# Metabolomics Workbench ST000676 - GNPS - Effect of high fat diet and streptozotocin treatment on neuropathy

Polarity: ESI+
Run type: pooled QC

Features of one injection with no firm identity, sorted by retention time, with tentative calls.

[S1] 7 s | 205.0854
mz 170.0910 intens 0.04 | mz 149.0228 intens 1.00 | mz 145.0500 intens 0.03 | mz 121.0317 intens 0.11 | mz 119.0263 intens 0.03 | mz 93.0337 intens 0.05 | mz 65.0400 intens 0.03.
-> [M+H-H2O]+ of C12H14O4; best candidate, uncertain: Monobutyl phthalate, CCCCOC(=O)c1ccccc1C(=O)O. This scan alone may not settle the call. Estimated probability 0.52.
Candidates for C12H14O4 [M+H-H2O]+, with the chance of each: Monobutyl phthalate, CCCCOC(=O)c1ccccc1C(=O)O: 0.52; none of these: 0.48
Annotated peaks: 149.0228 = C8H5O3+ (C4H8 lost); 93.0337 = C6H5O+ (C6H8O2 lost)

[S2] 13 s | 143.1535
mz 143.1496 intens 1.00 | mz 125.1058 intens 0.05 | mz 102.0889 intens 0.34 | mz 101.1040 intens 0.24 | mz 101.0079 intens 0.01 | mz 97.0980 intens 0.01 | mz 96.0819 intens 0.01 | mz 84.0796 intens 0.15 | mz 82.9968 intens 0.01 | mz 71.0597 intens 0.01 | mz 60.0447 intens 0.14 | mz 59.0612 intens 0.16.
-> Mass differences fit C3H9N to 84.0796. Low-mass fragments fit 59.0612 C2H7N2+. No formula scored well. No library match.

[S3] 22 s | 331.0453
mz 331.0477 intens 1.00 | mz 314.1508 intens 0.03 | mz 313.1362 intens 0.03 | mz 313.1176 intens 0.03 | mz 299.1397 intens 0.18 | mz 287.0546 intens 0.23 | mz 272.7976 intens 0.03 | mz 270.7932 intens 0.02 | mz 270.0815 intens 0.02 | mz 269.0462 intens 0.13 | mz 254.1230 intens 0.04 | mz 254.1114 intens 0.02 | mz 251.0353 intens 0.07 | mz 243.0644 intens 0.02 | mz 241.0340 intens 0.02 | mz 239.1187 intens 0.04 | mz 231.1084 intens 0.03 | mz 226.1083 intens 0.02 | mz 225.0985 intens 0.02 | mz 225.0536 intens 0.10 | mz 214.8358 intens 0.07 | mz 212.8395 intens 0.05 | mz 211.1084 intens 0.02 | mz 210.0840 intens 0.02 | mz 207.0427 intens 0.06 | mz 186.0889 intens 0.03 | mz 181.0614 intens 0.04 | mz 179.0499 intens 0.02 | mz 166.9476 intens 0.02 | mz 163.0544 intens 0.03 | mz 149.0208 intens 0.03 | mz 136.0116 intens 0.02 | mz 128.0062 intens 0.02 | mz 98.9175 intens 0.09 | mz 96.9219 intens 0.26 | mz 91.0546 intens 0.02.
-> Best ion formula, uncertain: C16H11O8+.

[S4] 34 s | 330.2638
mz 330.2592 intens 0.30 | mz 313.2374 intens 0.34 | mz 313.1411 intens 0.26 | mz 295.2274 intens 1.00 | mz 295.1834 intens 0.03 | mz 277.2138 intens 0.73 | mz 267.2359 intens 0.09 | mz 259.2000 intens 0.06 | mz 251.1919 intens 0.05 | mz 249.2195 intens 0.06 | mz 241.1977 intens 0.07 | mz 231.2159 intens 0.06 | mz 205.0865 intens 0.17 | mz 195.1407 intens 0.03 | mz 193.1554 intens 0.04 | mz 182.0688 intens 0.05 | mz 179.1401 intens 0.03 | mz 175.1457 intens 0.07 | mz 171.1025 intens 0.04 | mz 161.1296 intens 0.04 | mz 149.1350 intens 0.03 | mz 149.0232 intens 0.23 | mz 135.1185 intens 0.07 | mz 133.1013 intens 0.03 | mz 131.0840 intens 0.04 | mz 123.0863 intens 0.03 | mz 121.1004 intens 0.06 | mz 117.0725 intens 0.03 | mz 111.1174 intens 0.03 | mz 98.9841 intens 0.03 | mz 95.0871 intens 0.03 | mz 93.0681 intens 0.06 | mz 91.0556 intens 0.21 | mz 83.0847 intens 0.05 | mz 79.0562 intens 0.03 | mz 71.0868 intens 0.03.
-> Best ion formula, uncertain: C18H36NO4+. Another ion of the same compound would help confirm this.

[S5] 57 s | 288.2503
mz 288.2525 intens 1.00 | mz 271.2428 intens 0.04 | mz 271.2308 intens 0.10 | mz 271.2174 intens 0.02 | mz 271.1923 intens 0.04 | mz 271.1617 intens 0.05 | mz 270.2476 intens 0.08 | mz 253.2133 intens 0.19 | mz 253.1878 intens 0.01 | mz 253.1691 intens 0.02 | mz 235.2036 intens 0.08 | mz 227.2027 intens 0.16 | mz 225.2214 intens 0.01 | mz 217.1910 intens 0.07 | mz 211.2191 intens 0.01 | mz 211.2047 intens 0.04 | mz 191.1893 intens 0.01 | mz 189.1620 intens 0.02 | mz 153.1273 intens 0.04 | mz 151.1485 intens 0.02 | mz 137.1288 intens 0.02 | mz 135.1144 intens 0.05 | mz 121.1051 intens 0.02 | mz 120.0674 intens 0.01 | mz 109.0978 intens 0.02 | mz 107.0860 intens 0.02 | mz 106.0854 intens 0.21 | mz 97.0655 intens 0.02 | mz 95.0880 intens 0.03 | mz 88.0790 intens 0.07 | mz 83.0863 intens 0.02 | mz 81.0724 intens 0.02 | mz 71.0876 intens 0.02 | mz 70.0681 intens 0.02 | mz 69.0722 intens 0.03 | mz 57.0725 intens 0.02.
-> Mass differences fit H2O + NH3 to 253.2133. Low-mass fragments fit 83.0863 C6H11+. No formula scored well. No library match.

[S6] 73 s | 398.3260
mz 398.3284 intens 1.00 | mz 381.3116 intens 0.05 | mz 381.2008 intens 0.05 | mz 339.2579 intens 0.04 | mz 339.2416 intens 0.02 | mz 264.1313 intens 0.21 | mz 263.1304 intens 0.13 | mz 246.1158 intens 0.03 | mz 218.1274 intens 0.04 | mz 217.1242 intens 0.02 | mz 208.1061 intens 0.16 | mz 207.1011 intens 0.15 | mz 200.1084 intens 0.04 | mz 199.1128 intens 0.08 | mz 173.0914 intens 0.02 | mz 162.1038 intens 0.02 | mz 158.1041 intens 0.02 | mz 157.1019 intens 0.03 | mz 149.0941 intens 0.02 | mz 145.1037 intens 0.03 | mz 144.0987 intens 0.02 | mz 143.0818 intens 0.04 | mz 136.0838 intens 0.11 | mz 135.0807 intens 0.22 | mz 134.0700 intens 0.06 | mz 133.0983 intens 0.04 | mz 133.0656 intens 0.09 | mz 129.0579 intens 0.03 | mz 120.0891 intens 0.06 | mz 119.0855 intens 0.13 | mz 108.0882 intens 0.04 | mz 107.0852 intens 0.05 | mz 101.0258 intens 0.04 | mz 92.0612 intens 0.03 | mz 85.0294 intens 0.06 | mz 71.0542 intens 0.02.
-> Best ion formula, uncertain: C23H44NO4+.

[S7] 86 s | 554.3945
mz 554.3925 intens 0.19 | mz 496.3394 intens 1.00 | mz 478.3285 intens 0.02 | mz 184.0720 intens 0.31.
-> Tentative formulas, best first: C33H52N3O4+ (88% of fragment height). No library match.

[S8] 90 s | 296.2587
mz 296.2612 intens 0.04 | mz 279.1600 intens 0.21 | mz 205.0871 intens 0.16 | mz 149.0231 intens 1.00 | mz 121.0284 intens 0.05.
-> Best ion formula, uncertain: C18H34NO2+. Another ion of the same compound would help confirm this. Much of the strong signal is not assigned to this ion.

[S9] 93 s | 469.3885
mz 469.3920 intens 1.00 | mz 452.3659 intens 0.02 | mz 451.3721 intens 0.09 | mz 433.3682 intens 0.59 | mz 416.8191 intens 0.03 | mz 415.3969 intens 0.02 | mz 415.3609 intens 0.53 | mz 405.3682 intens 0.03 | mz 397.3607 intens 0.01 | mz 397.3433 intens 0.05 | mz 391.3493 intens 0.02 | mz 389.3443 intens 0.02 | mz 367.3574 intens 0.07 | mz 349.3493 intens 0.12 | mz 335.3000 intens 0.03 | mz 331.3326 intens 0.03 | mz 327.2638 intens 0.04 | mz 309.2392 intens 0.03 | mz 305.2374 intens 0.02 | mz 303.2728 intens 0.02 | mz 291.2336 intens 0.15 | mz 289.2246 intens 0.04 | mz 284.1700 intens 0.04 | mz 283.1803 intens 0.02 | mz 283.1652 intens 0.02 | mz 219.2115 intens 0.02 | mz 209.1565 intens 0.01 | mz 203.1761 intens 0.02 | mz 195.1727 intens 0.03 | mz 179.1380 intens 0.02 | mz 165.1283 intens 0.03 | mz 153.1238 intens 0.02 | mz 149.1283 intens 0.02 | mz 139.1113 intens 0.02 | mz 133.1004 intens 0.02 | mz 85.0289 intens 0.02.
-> Mass differences fit 2 H2O to 433.3682. Low-mass fragments fit 165.1283 C11H17O+. No formula scored well. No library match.

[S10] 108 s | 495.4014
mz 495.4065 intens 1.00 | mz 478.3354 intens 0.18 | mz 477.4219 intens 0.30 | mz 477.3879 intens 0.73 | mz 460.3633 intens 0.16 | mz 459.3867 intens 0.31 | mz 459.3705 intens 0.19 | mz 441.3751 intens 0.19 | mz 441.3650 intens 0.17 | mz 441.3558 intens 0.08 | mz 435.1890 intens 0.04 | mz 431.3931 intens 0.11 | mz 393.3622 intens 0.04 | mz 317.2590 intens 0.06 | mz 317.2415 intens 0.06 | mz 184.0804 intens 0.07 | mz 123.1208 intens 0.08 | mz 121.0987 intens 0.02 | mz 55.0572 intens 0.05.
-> Best ion formula, uncertain: C30H55O5+. This scan alone may not settle the call.

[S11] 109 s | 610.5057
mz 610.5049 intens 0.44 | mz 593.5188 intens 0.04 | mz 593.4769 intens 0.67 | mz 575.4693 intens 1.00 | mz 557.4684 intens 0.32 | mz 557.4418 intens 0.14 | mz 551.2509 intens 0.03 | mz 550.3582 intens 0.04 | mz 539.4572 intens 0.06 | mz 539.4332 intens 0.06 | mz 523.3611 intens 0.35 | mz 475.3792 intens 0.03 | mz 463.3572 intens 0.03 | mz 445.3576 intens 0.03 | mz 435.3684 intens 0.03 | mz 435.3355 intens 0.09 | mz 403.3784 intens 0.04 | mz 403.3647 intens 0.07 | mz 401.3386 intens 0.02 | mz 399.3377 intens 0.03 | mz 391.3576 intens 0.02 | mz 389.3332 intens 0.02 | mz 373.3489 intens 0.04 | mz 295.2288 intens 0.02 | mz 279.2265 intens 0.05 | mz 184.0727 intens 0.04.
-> Best ion formula, uncertain: C36H68NO6+. Estimated probability 0.87.
Annotated peaks: 610.5049 = C36H68NO6+ precursor; 593.4769 = C36H65O6+ (NH3 lost); 575.4693 = C36H63O5+ (H2O + NH3 lost)

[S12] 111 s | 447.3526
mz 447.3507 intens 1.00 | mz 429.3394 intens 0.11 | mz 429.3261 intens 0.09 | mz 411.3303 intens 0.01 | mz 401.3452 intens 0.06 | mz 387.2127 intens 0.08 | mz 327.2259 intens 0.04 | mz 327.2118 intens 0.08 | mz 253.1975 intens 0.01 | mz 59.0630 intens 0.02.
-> Mass differences fit 2 H2O to 411.3303, CH2O2 to 401.3452. No formula scored well. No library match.

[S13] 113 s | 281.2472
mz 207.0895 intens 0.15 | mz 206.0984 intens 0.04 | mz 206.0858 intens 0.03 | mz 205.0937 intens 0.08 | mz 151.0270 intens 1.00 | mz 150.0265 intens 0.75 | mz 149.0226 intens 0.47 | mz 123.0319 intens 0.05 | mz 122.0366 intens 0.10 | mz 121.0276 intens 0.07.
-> Best ion formula, uncertain: C18H33O2+. Another ion of the same compound would help confirm this. Much of the strong signal is not assigned to this ion.

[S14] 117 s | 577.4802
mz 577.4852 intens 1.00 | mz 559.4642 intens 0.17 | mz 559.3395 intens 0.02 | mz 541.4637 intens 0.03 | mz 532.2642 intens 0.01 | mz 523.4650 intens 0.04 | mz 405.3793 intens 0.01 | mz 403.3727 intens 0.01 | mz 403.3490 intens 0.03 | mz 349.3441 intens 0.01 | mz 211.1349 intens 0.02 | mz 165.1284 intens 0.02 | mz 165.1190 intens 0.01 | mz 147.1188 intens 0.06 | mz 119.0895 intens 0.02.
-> Best ion formula, uncertain: C36H65O5+. This scan alone may not settle the call.

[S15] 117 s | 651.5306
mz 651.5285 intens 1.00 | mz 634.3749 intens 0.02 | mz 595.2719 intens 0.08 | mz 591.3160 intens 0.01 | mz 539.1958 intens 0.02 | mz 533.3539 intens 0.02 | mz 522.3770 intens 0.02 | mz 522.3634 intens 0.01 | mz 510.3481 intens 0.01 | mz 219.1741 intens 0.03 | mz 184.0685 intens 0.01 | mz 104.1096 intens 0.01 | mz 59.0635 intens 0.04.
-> Best ion formula, uncertain: C38H71N2O6+. Another ion of the same compound would help confirm this.

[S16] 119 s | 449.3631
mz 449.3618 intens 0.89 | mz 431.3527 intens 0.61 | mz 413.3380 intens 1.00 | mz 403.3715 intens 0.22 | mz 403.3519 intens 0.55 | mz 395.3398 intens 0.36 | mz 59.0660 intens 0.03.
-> Composition C28H49O4+; not identified further. Another ion of the same compound would help confirm this.
